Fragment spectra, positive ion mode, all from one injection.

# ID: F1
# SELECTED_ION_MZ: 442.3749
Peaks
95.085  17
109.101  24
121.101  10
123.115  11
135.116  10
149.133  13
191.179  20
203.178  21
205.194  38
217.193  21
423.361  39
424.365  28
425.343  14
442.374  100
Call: Best ion formula, uncertain: C30H49O2+. What was isolated is the M+1 isotope of that ion. (p = 0.63). RT 15.1 min.

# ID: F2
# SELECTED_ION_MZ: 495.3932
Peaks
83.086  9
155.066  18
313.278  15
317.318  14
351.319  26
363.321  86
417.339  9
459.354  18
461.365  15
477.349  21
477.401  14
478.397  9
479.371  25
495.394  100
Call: Fragments with one fitting formula: 83.086 C6H11+. No confident formula. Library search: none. RT 15.1 min.

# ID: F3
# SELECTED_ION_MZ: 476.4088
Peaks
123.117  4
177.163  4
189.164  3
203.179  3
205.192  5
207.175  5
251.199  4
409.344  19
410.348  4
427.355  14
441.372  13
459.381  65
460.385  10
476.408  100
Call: Ion C30H54NO3+, likely [M+NH4]+ of C30H50O3; structure open. (p = 0.90). RT 15.1 min.
Peak formulas, by exact mass: 476.408 precursor; 459.381 C30H51O3+ loss of NH3; 441.372 C30H49O2+ loss of H2O + NH3; 427.355 C29H47O2+ loss of CH7NO; 409.344 C29H45O+ loss of CH9NO2; 251.199 C16H27O2+; 207.175 C14H23O+; 205.192 C15H25+; 177.163 C13H21+

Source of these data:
Source given for the study: eudicotyledons
Mass spectrometer: Maxis II q-TOF
Study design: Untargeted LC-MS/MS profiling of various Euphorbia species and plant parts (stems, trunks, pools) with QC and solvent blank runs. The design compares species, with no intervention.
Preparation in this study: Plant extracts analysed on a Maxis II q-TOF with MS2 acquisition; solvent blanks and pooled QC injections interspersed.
Dataset: Various plant parts
Repository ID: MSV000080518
